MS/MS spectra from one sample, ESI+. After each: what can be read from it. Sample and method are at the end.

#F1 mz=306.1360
55.0184 8 C3H3O+
55.0548 4
76.0218 19 C2H6NS+
81.0700 4 C6H9+
84.0445 3
97.1012 6 C7H13+
118.0321 30 C4H8NOS+
120.0808 2
122.0967 2
125.0961 29 C8H13O+
130.0499 4 C5H8NO3+
146.0270 26 C5H8NO2S+
180.1019 100 C10H14NO2+
181.1054 21
182.1180 4 C10H16NO2+
200.1103 16 C10H18NOS+
218.1213 3
224.1107 4 C12H18NOS+
242.1210 4
245.1647 2
246.1158 2
247.0995 3
260.1313 6 C12H22NO3S+
-> Likely formula C13H23NO5S ([M+H]+, ion C13H24NO5S+). Likely class: Carboxylic acids and derivatives. This scan alone may not settle the call. RT = 203 s

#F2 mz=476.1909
81.0700 2
85.0286 11 C4H5O2+
95.0854 2
105.0335 16 C7H5O+
107.0856 3
177.0545 3
180.1022 2
209.0962 75 C15H13O+
210.0997 12
237.0901 4 C16H13O2+
253.1439 3
255.1016 100 C16H15O3+
256.1047 14
300.1591 2
447.3466 3
-> Ion formula probably C24H30NO9+. RT = 204 s

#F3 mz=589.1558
85.0285 3
105.0335 16 C7H5O+
141.0182 6 C6H5O4+
209.0962 100 C15H13O+
210.0995 6
237.0911 30 C16H13O2+
255.1015 7 C16H15O3+
395.1125 4 C22H19O7+
-> Ion formula probably C28H29O14+. RT = 205 s

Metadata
Source: Homo sapiens
Acquired on: Q Exactive
Extract: methanol
Clinical group: healthy
Method: C18 positive ESI, Q Exactive
Material: urine
Project: Amerindians UrbanizationGradient
Accession: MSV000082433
